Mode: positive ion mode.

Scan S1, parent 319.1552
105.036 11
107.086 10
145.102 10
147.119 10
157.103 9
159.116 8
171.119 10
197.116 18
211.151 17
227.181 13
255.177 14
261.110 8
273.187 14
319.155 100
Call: Precursor loses C6H10O5 to 157.103. RT = 5.1 min

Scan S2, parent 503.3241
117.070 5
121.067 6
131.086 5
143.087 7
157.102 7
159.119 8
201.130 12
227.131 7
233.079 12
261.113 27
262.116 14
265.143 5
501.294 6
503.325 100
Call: No annotation. RT = 5.1 min

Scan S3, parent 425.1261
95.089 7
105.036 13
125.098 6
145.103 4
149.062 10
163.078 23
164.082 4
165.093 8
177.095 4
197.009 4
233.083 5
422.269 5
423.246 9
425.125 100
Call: Tentative formulas, best first: C20H25O8S+, score 0.18. Low-mass fragments fit 125.098 C8H13O+. RT = 5.2 min

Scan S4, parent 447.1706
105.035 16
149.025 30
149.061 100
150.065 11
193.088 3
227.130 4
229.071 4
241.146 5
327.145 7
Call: Best ion formula, uncertain: C23H27O9+. This ion alone may not settle the call. RT = 5.2 min.
Fragment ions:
- 105.035 C7H5O+
- 149.025 C8H5O3+
- 149.061 C9H9O2+
- 229.071 C10H13O6+
- 241.146 C13H21O4+
- 327.145 C16H23O7+ (loss of C7H4O2)

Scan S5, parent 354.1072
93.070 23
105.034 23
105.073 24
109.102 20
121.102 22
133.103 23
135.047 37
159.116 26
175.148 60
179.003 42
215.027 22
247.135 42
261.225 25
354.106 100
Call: Tentative formulas, best first: C16H18F2N3O2S+, score 0.86. Top candidate: [M+H]+ of C16H17F2N3O2S. If C16H18F2N3O2S+: fragments: 159.116 C12H15+, 135.047 C5H11O2S+, 109.102 C8H13+. RT = 5.2 min

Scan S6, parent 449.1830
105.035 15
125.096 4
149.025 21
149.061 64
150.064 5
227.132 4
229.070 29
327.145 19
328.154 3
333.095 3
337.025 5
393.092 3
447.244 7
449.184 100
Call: Best ion formula, uncertain: C21H30NaO9+. A better scan would help confirm this. RT = 5.2 min.
Fragment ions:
- 105.035 C7H5O+
- 125.096 C8H13O+
- 149.025 C8H5O3+
- 149.061 C9H9O2+
- 333.095 C15H18NaO7+ (loss of C6H12O2)
- 449.184 C21H30NaO9+ precursor

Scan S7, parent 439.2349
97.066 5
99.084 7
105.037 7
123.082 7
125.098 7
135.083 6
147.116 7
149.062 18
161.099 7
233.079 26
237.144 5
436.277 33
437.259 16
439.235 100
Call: Low-mass fragments fit 125.098 C8H13O+. RT = 5.3 min

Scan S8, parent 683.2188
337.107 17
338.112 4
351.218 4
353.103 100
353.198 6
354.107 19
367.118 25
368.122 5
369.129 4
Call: Tentative formulas, best first: C35H41O10P2+, score 0.23. RT = 5.3 min

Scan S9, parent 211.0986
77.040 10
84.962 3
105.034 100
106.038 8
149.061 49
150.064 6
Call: [M+H]+ of C11H14O4; a weak lead is 2-(2-Hydroxyethoxy)ethyl benzoate, O=C(OCCOCCO)c1ccccc1 or something close to it. Likely class: Benzene and substituted derivatives. RT = 5.3 min.
Fragment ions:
- 77.040 C6H5+ (loss of C5H10O4)
- 105.034 C7H5O+ (loss of C4H10O3)
- 149.061 C9H9O2+ (loss of C2H6O2)
Ranked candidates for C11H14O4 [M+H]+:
- 2-(2-Hydroxyethoxy)ethyl benzoate, O=C(OCCOCCO)c1ccccc1 (0.43)
- something else (0.57)

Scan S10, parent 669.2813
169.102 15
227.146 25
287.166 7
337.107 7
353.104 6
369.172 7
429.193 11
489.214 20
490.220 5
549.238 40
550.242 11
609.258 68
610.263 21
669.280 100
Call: Precursor loses C2H4O2 to 609.258, C6H12O6 to 489.214. RT = 5.3 min

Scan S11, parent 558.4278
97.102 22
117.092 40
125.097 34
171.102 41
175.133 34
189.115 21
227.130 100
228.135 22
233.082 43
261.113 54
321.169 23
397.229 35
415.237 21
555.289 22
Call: Tentative formulas, best first: C31H61NO5P+, score 0.16. Low-mass fragments fit 97.102 C7H13+. RT = 5.4 min

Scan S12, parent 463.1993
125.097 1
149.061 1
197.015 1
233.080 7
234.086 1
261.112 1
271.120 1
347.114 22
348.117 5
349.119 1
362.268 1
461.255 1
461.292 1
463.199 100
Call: Ion C22H32NaO9+, likely [M+Na]+ of C22H32O9; structure open. A better scan would help confirm this. RT = 5.4 min.
Fragment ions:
- 125.097 C8H13O+
- 149.061 C9H9O2+
- 271.120 C13H19O6+ (loss of C9H13NaO3)
- 347.114 C16H20NaO7+ (loss of C6H12O2)
- 463.199 C22H32NaO9+ precursor

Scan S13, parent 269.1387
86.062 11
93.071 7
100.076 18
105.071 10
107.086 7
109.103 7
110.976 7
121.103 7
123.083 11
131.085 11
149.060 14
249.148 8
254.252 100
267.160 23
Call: Precursor loses C6H10O4 to 123.083. Low-mass fragments fit 123.083 C8H11O+, 121.103 C9H13+, 109.103 C8H13+, 107.086 C8H11+, 93.071 C7H9+, 86.062 C4H8NO+. RT = 5.4 min

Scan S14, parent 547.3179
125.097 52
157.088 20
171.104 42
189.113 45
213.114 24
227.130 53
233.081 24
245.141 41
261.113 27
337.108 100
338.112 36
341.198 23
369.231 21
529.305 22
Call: Best ion formula, uncertain: C27H47O11+. A better scan would help confirm this. RT = 5.4 min.
Fragment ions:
- 125.097 C8H13O+
- 157.088 C8H13O3+
- 189.113 C9H17O4+
- 213.114 C11H17O4+
- 227.130 C12H19O4+
- 233.081 C13H13O4+
- 245.141 C12H21O5+
- 261.113 C15H17O4+
- 341.198 C18H29O6+
- 369.231 C20H33O6+ (loss of C7H14O5)
- 529.305 C27H45O10+ (loss of H2O)

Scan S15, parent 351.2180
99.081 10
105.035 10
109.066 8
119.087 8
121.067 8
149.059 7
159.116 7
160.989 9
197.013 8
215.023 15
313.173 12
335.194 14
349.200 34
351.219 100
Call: Best ion formula, uncertain: C20H31O5+. RT = 5.5 min

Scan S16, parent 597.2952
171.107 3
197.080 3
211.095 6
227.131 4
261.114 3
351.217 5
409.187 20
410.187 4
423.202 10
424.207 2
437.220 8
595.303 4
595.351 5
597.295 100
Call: Best ion formula, uncertain: C28H46NaO12+. RT = 5.5 min.
Fragment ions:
- 227.131 C12H19O4+
- 597.295 C28H46NaO12+ precursor

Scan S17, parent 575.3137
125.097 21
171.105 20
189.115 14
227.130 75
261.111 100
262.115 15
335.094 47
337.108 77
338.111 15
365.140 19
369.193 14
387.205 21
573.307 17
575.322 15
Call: Best ion formula, uncertain: C28H47O12+. RT = 5.5 min.
Fragment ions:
- 125.097 C8H13O+
- 227.130 C12H19O4+
- 261.111 C15H17O4+
- 369.193 C19H29O7+
- 387.205 C19H31O8+ (loss of C9H16O4)

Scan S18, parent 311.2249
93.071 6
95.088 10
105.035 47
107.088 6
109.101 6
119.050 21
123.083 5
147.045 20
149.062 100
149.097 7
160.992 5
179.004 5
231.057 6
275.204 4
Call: Tentative formulas, best first: C18H31O4+, score 0.15. Low-mass fragments fit 95.088 C7H11+, 93.071 C7H9+. RT = 5.5 min

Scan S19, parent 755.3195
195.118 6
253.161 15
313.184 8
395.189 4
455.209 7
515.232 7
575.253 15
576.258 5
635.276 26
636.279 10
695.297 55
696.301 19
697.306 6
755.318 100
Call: Best ion formula, uncertain: C34H52NaO17+. RT = 5.5 min.
Fragment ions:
- 195.118 C15H15+
- 253.161 C18H21O+
- 755.318 C34H52NaO17+ precursor

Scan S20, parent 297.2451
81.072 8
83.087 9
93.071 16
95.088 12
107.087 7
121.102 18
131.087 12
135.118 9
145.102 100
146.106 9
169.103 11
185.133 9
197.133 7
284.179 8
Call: Best ion formula, uncertain: C18H33O3+. A better scan would help confirm this. RT = 5.5 min.
Fragment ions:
- 81.072 C6H9+
- 83.087 C6H11+
- 93.071 C7H9+
- 107.087 C8H11+ (loss of C10H22O3)
- 121.102 C9H13+ (loss of C9H20O3)
- 131.087 C10H11+ (loss of C8H22O3)
- 135.118 C10H15+ (loss of C8H18O3)
- 145.102 C11H13+ (loss of C7H20O3)

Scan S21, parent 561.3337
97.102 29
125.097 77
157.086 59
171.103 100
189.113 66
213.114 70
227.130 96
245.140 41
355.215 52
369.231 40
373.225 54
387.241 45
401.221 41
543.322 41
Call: Best ion formula, uncertain: C28H49O11+. RT = 5.6 min.
Fragment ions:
- 97.102 C7H13+
- 125.097 C8H13O+
- 157.086 C8H13O3+
- 171.103 C9H15O3+
- 189.113 C9H17O4+
- 213.114 C11H17O4+
- 227.130 C12H19O4+
- 245.140 C12H21O5+
- 355.215 C19H31O6+
- 369.231 C20H33O6+ (loss of C8H16O5)
- 373.225 C19H33O7+ (loss of C9H16O4)
- 387.241 C20H35O7+ (loss of C8H14O4)
- 401.221 C20H33O8+ (loss of C8H16O3)
- 543.322 C28H47O10+ (loss of H2O)

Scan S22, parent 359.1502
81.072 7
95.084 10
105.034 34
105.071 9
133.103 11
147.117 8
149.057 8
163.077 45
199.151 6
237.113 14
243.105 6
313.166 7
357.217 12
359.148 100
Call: Best ion formula, uncertain: C20H23O6+. RT = 5.6 min.
Fragment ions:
- 81.072 C6H9+
- 95.084 C7H11+
- 105.034 C7H5O+
- 105.071 C8H9+
- 133.103 C10H13+
- 147.117 C11H15+
- 163.077 C10H11O2+ (loss of C10H12O4)
- 199.151 C15H19+ (loss of C5H4O6)
- 237.113 C13H17O4+ (loss of C7H6O2)
- 359.148 C20H23O6+ precursor

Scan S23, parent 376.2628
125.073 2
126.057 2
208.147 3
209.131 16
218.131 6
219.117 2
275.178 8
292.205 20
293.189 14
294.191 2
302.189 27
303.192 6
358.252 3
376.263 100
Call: Likely CC(C)(C)C(=O)Nc1cc(NC(=O)C(C)(C)C)cc(NC(=O)C(C)(C)C)c1 (C21H33N3O3, [M+H]+). Likely class: Benzene and substituted derivatives. RT = 5.6 min.
Fragment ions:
- 125.073 C6H9N2O+
- 126.057 C6H8NO2+
- 209.131 C11H17N2O2+ (loss of C10H17NO)
- 218.131 C12H16N3O+ (loss of C9H18O2)
- 275.178 C16H23N2O2+ (*c1cc(NC(=O)C(C)(C)C)cc(NC(=O)C(C)(C)C)c1)
- 302.189 C17H24N3O2+ (loss of C4H10O)
- 358.252 C21H32N3O2+ (loss of H2O)
- 376.263 C21H34N3O3+ precursor
Ranked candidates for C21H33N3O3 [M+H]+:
- CC(C)(C)C(=O)Nc1cc(NC(=O)C(C)(C)C)cc(NC(=O)C(C)(C)C)c1 (0.71)
- something else (0.29)

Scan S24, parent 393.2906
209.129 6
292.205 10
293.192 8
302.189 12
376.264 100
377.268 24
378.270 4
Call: Tentatively CC(C)(C)C(=O)Nc1cc(NC(=O)C(C)(C)C)cc(NC(=O)C(C)(C)C)c1 (C21H33N3O3, [M+NH4]+). RT = 5.6 min.
Fragment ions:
- 209.129 C11H17N2O2+ (loss of C10H20N2O)
- 292.205 C16H26N3O2+ (loss of C5H11NO)
- 376.264 C21H34N3O3+ (loss of NH3)
Ranked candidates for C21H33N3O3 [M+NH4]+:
- CC(C)(C)C(=O)Nc1cc(NC(=O)C(C)(C)C)cc(NC(=O)C(C)(C)C)c1 (0.67)
- N-[3,5-bis(2-methylbutanoylamino)phenyl]-2-methylbutanamide, CCC(C)C(=O)Nc1cc(NC(=O)C(C)CC)cc(NC(=O)C(C)CC)c1 (0.05)
- something else (0.28)

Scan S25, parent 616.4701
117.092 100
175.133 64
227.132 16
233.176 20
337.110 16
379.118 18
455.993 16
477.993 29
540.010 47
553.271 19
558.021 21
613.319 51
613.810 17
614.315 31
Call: Best ion formula, uncertain: C30H66NO11+. This ion alone may not settle the call. Some main peaks are unassigned, so the spectrum may be mixed. RT = 5.7 min

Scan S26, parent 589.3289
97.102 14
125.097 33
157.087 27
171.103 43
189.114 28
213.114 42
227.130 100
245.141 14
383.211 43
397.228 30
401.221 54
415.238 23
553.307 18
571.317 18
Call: Best ion formula, uncertain: C29H49O12+. RT = 5.7 min.
Fragment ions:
- 97.102 C7H13+
- 125.097 C8H13O+
- 157.087 C8H13O3+
- 171.103 C9H15O3+
- 189.114 C9H17O4+
- 213.114 C11H17O4+
- 227.130 C12H19O4+
- 245.141 C12H21O5+
- 383.211 C20H31O7+
- 397.228 C21H33O7+ (loss of C8H16O5)
- 401.221 C20H33O8+ (loss of C9H16O4)
- 415.238 C21H35O8+ (loss of C8H14O4)
- 553.307 C29H45O10+ (loss of 2 H2O)
- 571.317 C29H47O11+ (loss of H2O)

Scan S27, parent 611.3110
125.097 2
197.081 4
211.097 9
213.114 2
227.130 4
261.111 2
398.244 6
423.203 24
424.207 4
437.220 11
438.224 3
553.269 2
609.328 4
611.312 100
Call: Best ion formula, uncertain: C29H48NaO12+. RT = 5.7 min.
Fragment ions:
- 125.097 C8H13O+
- 213.114 C11H17O4+
- 227.130 C12H19O4+
- 611.312 C29H48NaO12+ precursor

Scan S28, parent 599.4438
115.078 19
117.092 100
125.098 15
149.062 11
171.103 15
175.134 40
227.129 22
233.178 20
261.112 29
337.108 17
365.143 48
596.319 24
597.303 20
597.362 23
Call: [M+H]+ of C30H62O11; a weak lead is PPG (10), CC(O)COC(C)COC(C)COC(C)COC(C)COC(C)COC(C)COC(C)COC(C)COC(C)CO or something close to it. A better scan would help confirm this. RT = 5.7 min.
Fragment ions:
- 117.092 C6H13O2+
- 125.098 C8H13O+
- 149.062 C9H9O2+
- 171.103 C9H15O3+
- 175.134 C9H19O3+
- 227.129 C12H19O4+
- 233.178 C12H25O4+
- 261.112 C15H17O4+
Ranked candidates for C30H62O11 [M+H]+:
- PPG (10), CC(O)COC(C)COC(C)COC(C)COC(C)COC(C)COC(C)COC(C)COC(C)COC(C)CO (0.35)
- CC(O)COC(C)COC(C)COC(C)COC(C)COCC(C)OCC(C)OCC(C)OCC(C)OCC(C)O (0.15)
- something else (0.50)

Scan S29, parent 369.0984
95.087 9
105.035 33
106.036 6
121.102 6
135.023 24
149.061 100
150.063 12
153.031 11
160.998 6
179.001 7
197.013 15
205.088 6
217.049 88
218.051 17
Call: Low-mass fragments fit 121.102 C9H13+, 95.087 C7H11+. RT = 5.7 min

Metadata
Instrument: maXis
Material: swab
Dose: high
Title: International Space Station Swab Testing - Maxis
